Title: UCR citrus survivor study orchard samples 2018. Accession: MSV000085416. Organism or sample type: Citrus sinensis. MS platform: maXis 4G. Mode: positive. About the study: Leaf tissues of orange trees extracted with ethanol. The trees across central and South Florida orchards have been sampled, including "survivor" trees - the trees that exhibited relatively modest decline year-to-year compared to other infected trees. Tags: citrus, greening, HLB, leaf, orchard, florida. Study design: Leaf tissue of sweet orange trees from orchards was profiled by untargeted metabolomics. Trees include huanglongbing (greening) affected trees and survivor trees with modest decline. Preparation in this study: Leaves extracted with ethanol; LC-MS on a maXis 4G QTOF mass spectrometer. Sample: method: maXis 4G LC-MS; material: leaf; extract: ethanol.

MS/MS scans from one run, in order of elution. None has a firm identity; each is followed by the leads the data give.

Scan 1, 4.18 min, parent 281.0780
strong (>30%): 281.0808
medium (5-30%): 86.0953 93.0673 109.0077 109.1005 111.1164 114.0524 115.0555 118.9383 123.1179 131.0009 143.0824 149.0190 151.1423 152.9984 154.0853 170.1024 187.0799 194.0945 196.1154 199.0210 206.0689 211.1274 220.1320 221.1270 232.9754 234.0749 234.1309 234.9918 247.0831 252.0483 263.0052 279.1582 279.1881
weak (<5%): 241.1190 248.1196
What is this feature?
By mass alone: 111.1164 C8H15+, 109.1005 C8H13+, 86.0953 C5H12N+. Often a marker: 86.0953 (leucine or isoleucine immonium); isomers are possible. No confident formula. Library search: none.

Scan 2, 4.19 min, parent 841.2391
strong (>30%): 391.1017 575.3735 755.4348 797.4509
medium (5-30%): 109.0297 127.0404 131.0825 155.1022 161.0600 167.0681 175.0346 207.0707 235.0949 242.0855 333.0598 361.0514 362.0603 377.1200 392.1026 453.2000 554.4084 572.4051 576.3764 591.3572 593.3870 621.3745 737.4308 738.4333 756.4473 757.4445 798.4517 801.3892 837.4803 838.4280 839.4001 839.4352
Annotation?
Best ion formula, uncertain: C37H45O22+. This scan alone may not settle the call.

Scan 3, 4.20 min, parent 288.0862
strong (>30%): 273.0624 [C14H11NO5+•] 288.0860 [C15H14NO5+ precursor]
medium (5-30%): 230.0423 245.0652 274.0654
weak (<5%): 184.0382 202.0500 216.0655 [C12H10NO3+] 229.0870 275.0667
What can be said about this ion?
Likely formula C15H13NO5 ([M+H]+, ion C15H14NO5+). This scan alone may not settle the call.

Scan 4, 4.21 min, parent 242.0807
strong (>30%): 242.0809 [C14H12NO3+ precursor]
medium (5-30%): 227.0569 [C13H9NO3+•]
weak (<5%): 128.0538 129.0629 131.0470 153.0575 168.0813 170.0655 172.0751 [C11H10NO+] 173.0599 [C11H9O2+] 173.0801 175.0366 181.0581 185.0589 [C12H9O2+] 189.0547 [C11H9O3+] 190.0591 196.0745 [C13H10NO+] 197.0628 198.0566 199.0627 200.0679 201.0573 213.0525 224.0677 228.0598
Which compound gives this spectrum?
Composition C14H12NO3+; not identified further. This scan alone may not settle the call.
Possible structures for C14H11NO3 [M+H]+ (probability): Koeniginequinone A, COc1ccc2c3c([nH]c2c1)C(=O)C=C(C)C3=O, p=6%; 1,3-dihydroxy-N-methylacridone, Cn1c2ccccc2c(=O)c2c(O)cc(O)cc21, p=6%; 8-methoxy-3-methyl-9H-carbazole-1,4-dione, COc1cccc2c3c([nH]c12)C(=O)C=C(C)C3=O, p=5%; 1,3-dihydroxy-5-methyl-10H-acridin-9-one, Cc1cccc2c(=O)c3c(O)cc(O)cc3[nH]c12, p=3%; none of these, p=80%

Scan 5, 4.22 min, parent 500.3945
strong (>30%): 147.0804 [C10H11O+] 198.1854 [C12H24NO+] 231.1378 [C15H19O2+] 232.1406 413.1750 482.3836 [C28H52NO5+] 500.3915 [C28H54NO6+ precursor]
medium (5-30%): 81.0696 [C6H9+] 95.0498 105.0172 [C3H5O4+] 116.0600 119.0836 127.0366 128.0595 129.0674 148.0835 161.0959 [C11H13O+] 161.1330 175.0710 175.1473 [C13H19+] 185.1314 [C14H17+] 219.1733 [C15H23O+] 231.0824 233.1513 242.0834 249.1464 [C15H21O3+] 250.1492 259.0935 259.1188 353.1685 393.1956 394.1916 446.3673 464.3717 [C28H50NO4+] 483.3869 498.2129
Identity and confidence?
Best ion formula, uncertain: C28H54NO6+.

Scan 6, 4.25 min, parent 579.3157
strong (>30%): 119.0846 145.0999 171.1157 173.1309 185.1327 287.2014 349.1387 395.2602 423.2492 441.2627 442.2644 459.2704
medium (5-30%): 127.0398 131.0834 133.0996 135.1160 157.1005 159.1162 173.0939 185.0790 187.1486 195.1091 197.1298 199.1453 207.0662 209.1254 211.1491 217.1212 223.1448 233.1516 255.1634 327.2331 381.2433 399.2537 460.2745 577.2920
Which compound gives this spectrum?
Best ion formula, uncertain: C31H47O10+. This scan alone may not settle the call.

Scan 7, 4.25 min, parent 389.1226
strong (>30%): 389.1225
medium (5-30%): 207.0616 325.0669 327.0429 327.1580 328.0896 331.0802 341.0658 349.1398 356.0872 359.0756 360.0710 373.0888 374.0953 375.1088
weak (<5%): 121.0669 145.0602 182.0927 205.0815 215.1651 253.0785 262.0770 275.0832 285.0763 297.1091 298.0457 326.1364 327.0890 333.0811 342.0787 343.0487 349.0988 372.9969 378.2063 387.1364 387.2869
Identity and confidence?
Likely formula C20H20O8 ([M+H]+, ion C20H21O8+).

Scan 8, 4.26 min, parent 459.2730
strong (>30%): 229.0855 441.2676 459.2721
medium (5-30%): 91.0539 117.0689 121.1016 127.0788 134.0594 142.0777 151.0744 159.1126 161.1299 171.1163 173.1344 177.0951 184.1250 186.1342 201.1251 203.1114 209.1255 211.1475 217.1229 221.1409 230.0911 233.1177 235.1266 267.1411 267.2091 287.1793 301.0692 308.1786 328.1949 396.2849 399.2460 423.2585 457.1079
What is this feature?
Best ion formula, uncertain: C27H39O6+. This scan alone may not settle the call.

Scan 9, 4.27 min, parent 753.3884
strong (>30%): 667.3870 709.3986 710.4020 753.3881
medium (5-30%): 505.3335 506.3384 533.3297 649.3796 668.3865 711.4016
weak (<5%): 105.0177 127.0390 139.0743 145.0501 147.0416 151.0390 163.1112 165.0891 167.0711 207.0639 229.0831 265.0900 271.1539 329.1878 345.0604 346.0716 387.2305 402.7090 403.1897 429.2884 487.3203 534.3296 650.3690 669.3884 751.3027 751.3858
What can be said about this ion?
Neutral losses: CO2 to 709.3986, C3H2O3 to 667.3870. By mass alone: 127.0390 C6H7O3+. No confident formula. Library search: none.

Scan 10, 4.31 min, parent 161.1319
strong (>30%): 161.1320 [C12H17+ precursor]
medium (5-30%): 91.0539 [C7H7+] 105.0685 [C8H9+] 119.0841 [C9H11+] 133.1008 [C10H13+]
weak (<5%): 79.0531 [C6H7+] 81.0691 [C6H9+] 85.0276 93.0686 [C7H9+] 99.0445 106.0681 107.0867 108.0869 117.0683 120.0923 131.0846 [C10H11+] 132.0947 133.0632 134.0387 147.1141 151.0451 159.1182
Best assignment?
Composition C12H17+; not identified further. This scan alone may not settle the call.
Possible structures for C12H18O [M+H-H2O]+ (probability): 1-ethenyl-2-methyl-5-prop-1-en-2-ylcyclohex-2-en-1-ol, C=CC1(O)CC(C(=C)C)CC=C1C, p=17%; none of these, p=83%

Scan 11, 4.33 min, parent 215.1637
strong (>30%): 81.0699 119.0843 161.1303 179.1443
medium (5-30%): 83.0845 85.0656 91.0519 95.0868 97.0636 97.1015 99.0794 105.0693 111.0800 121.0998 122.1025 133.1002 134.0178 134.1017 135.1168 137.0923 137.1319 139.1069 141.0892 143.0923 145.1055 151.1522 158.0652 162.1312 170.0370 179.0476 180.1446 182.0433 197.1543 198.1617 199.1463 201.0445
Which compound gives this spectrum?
Likely formula C12H22O3 ([M+H]+, ion C12H23O3+).

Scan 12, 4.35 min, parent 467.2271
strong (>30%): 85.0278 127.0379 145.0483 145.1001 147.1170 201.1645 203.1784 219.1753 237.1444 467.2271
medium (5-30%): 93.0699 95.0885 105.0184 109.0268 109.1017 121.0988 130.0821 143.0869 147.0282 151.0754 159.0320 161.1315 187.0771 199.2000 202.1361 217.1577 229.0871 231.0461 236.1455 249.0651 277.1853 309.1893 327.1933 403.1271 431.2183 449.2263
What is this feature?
Composition C24H35O9+; not identified further.

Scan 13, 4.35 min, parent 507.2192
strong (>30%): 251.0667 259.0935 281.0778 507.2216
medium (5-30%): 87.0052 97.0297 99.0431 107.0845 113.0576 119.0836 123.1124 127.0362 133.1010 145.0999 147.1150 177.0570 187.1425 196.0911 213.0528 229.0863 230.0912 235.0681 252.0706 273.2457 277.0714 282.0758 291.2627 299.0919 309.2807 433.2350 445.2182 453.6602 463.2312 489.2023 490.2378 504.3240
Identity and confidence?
By mass alone: 145.0999 C11H13+, 133.1010 C10H13+, 107.0845 C8H11+. No confident formula. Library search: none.

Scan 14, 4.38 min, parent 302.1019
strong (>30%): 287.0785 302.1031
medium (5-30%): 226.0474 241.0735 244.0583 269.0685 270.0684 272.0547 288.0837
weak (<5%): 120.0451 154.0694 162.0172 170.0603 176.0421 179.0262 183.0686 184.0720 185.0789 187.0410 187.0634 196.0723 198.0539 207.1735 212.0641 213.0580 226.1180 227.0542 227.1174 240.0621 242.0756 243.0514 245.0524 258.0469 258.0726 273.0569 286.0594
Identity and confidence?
No confident formula. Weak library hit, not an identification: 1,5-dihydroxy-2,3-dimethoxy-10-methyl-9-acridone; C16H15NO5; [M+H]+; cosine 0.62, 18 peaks.

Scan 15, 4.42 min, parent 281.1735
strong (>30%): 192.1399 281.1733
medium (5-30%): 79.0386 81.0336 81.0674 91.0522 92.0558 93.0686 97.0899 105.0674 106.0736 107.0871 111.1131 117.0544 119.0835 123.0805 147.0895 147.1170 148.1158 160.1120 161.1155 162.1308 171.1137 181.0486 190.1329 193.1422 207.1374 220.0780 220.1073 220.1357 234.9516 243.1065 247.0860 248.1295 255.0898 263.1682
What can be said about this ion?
Best ion formula, uncertain: C16H25O4+.

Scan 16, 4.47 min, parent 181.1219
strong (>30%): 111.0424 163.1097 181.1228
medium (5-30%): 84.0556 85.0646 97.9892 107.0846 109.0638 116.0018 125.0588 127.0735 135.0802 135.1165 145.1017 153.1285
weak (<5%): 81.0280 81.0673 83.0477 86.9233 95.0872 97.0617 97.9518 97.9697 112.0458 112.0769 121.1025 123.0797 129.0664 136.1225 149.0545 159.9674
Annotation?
Composition C11H17O2+; not identified further. This scan alone may not settle the call.
